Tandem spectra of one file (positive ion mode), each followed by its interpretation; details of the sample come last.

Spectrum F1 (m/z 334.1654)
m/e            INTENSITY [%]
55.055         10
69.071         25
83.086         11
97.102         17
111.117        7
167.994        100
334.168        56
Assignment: Likely formula C19H27NS2 ([M+H]+, ion C19H28NS2+). Elutes at 2.4 min.
Peaks:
  55.055 = C4H7+
  69.071 = C5H9+
  83.086 = C6H11+
  97.102 = C7H13+
  111.117 = C8H15+
  167.994 = C7H6NS2+
  334.168 = precursor

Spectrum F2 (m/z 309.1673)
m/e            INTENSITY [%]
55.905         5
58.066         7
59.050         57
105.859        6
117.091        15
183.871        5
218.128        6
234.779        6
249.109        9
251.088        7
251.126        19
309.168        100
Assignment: By mass alone: 117.091 C6H13O2+, 59.050 C3H7O+. No confident formula. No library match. Elutes at 2.1 min.

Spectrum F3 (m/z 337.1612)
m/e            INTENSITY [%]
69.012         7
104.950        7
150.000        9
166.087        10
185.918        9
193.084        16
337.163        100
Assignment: Tentative composition C16H26NaO6+. This scan alone may not settle the call. Elutes at 2.1 min.

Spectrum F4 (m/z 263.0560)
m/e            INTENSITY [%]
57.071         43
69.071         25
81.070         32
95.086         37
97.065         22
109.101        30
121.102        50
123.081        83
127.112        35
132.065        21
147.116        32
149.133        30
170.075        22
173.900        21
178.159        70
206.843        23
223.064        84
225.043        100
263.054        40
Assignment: By mass alone: 57.071 C4H9+. No confident formula. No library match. Elutes at 2.3 min.

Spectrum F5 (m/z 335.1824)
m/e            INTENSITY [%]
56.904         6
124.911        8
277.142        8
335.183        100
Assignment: Tentative composition C17H28NaO5+. Elutes at 2.3 min.

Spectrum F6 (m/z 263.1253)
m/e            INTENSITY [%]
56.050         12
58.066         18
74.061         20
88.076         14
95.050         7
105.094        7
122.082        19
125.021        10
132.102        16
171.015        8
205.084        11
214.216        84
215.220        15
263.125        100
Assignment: Composition C13H20NaO4+; not identified further. Another ion of the same compound would help confirm this. Elutes at 2.2 min.

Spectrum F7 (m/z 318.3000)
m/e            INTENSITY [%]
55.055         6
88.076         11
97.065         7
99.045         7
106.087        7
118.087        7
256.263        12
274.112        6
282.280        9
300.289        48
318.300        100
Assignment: Composition C18H40NO3+; not identified further. Elutes at 2.2 min.

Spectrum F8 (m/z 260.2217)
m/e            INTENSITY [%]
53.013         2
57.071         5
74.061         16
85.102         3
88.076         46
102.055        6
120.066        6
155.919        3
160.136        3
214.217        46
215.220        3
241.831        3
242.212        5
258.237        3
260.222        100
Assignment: Likely formula C14H29NO3 ([M+H]+, ion C14H30NO3+). Elutes at 2.2 min.
Peaks:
  57.071 = C4H9+
  74.061 = C3H8NO+
  85.102 = C6H13+
  88.076 = C4H10NO+
  102.055 = C4H8NO2+
  120.066 = C4H10NO3+
  214.217 = C13H28NO+ (CH2O2 lost)
  242.212 = C14H28NO2+ (H2O lost)
  260.222 = precursor
Structure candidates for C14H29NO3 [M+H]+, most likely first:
  CCCCCCCCCCN(CCO)CC(=O)O (in silico) (7%)
  CCCCCCCCCCNC(C(=O)O)C(C)O (4%)
  not listed (89%)

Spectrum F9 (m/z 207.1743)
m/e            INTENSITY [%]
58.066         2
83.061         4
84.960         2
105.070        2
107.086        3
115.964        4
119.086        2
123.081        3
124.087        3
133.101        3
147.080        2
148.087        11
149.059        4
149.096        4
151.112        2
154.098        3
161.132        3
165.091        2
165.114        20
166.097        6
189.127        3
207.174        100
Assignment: Tentative composition C14H23O+. Elutes at 2.1 min.

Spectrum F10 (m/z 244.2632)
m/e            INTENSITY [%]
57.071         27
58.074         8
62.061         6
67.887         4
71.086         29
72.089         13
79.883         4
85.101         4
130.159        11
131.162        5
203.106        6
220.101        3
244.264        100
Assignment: Tentative composition C15H34NO+. The call may need more than this one scan. Elutes at 2.4 min.
Peaks:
  57.071 = C4H9+
  62.061 = C2H8NO+
  71.086 = C5H11+
  85.101 = C6H13+
  130.159 = C8H20N+
  244.264 = precursor

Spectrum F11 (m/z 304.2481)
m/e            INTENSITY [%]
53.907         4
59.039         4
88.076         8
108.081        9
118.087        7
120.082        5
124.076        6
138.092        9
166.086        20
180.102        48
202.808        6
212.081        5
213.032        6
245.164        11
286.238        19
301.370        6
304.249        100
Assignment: Composition C16H34NO4+; not identified further. This scan alone may not settle the call. Elutes at 2.1 min.

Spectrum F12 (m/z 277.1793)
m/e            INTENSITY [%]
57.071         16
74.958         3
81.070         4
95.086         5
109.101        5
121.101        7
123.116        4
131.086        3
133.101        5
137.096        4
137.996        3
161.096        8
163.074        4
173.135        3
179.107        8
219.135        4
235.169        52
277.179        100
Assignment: Neutral losses: C2H2O to 235.169. Candidate ion formulas, none certain: C17H25O3+ (score 0.74, explains 63%). Assuming C17H25O3+: assigned ions: 235.169 C15H23O2+, 179.107 C11H15O2+, 161.096 C11H13O+, 137.096 C9H13O+, 133.101 C10H13+, 131.086 C10H11+, 123.116 C9H15+, 121.101 C9H13+, 109.101 C8H13+, 95.086 C7H11+, 81.070 C6H9+, 57.071 C4H9+. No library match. Elutes at 2.4 min.

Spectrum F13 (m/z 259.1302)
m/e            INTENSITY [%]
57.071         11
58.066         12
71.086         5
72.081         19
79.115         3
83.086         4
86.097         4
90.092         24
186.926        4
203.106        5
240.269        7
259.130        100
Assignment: By mass alone: 90.092 C4H12NO+, 86.097 C5H12N+, 83.086 C6H11+, 72.081 C4H10N+, 71.086 C5H11+, 57.071 C4H9+. Often a marker: 86.097 (leucine or isoleucine immonium); isomers are possible. No confident formula. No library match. Elutes at 2.4 min.

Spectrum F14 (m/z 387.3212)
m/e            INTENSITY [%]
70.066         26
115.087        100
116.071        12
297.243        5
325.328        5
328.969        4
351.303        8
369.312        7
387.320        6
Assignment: [M+H]+ of C21H42N2O4; probably 3-hydroxyhexadecanoyl ornithine, CCCCCCCCCCCCCC(O)CC(=O)NC(CCCN)C(=O)O or a near isomer. Elutes at 2.4 min.
Peaks:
  70.066 = C4H8N+
  115.087 = C5H11N2O+
  116.071 = C5H10NO2+
  297.243 = C18H33O3+ (C3H10N2O lost)
  351.303 = C21H39N2O2+ (2 H2O lost)
  369.312 = C21H41N2O3+ (H2O lost)
  387.320 = precursor
Structure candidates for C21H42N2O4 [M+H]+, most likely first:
  3-hydroxyhexadecanoyl ornithine, CCCCCCCCCCCCCC(O)CC(=O)NC(CCCN)C(=O)O (44%)
  not listed (56%)

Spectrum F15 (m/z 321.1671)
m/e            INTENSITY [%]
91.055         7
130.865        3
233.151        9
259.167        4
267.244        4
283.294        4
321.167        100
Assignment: Tentative composition C16H26NaO5+. Elutes at 2.2 min.
Peaks:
  91.055 = C7H7+
  233.151 = C13H22NaO2+ (C3H4O3 lost)
  259.167 = C15H24NaO2+ (CH2O3 lost)
  321.167 = precursor

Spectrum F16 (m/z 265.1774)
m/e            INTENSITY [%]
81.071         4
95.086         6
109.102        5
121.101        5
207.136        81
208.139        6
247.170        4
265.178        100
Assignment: Tentative composition C14H26NaO3+. Elutes at 2.3 min.
Peaks:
  81.071 = C6H9+
  95.086 = C7H11+
  109.102 = C8H13+
  121.101 = C9H13+
  207.136 = C11H20NaO2+ (C3H6O lost)
  265.178 = precursor

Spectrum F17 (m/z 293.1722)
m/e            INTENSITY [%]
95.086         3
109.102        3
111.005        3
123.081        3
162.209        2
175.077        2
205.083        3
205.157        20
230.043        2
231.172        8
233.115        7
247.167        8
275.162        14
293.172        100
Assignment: Likely formula C15H26O4 ([M+Na]+, ion C15H26NaO4+). Elutes at 2.3 min.
Peaks:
  95.086 = C7H11+
  109.102 = C8H13+
  111.005 = C3H4NaO3+
  123.081 = C8H11O+
  205.157 = C12H22NaO+ (C3H4O3 lost)
  233.115 = C12H18NaO3+ (C3H8O lost)
  247.167 = C14H24NaO2+ (CH2O2 lost)
  275.162 = C15H24NaO3+ (H2O lost)
  293.172 = precursor

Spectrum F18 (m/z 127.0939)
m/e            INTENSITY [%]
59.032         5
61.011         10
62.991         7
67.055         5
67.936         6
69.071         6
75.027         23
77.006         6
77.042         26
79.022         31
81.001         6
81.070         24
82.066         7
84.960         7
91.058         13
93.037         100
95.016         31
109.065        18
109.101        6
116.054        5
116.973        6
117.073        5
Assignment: No confident formula. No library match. Elutes at 2.2 min.

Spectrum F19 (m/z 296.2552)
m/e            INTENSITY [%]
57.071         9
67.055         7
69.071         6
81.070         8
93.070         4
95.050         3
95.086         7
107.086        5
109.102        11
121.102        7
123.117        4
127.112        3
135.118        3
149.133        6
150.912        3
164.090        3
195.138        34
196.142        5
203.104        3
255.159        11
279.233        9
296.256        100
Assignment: Tentative composition C16H35NNaO2+. Another ion of the same compound would help confirm this. Elutes at 2.3 min.
Peaks:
  57.071 = C4H9+
  67.055 = C5H7+
  69.071 = C5H9+
  81.070 = C6H9+
  93.070 = C7H9+
  95.086 = C7H11+
  107.086 = C8H11+
  109.102 = C8H13+
  121.102 = C9H13+
  123.117 = C9H15+
  127.112 = C8H15O+
  135.118 = C10H15+
  149.133 = C11H17+
  296.256 = precursor

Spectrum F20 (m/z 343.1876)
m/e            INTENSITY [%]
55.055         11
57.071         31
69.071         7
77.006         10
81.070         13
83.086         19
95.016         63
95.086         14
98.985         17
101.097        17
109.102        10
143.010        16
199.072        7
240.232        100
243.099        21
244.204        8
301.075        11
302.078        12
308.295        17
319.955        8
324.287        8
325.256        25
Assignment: Tentative composition C17H23N6O2+. The call may need more than this one scan. Much of the strong signal is not assigned to this ion. Elutes at 2.3 min.

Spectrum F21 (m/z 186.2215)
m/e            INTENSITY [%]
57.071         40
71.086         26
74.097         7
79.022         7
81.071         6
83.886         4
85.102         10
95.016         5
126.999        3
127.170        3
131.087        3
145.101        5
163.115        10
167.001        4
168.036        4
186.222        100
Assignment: Tentative composition C12H28N+. The call may need more than this one scan. Elutes at 2.3 min.
Peaks:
  57.071 = C4H9+
  71.086 = C5H11+
  74.097 = C4H12N+
  85.102 = C6H13+
  186.222 = precursor

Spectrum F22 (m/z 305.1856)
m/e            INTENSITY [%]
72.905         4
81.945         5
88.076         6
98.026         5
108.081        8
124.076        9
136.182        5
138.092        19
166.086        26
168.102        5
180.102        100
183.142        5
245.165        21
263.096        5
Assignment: Neutral losses: C2H4O2 to 245.165. By mass alone: 138.092 C8H12NO+, 124.076 C7H10NO+, 108.081 C7H10N+, 88.076 C4H10NO+. No confident formula. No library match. Elutes at 2.1 min.

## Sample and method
Study organism: Rattus norvegicus
Mass spectrometer: Q Exactive
Method: wash method
Dataset: ONR Primary - Stool and Plasma
Tags: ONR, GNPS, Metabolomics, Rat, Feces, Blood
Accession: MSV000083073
